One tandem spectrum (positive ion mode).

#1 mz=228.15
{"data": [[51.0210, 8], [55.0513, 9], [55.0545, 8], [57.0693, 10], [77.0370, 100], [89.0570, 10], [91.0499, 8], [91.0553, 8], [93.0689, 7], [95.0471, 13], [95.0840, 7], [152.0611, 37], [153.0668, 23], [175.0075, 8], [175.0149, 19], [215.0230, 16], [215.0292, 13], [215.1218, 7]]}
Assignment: By mass alone: 55.0545 C4H7+. Retention time: 21.7 min.

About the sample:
Species named by the depositors: Water
Sample: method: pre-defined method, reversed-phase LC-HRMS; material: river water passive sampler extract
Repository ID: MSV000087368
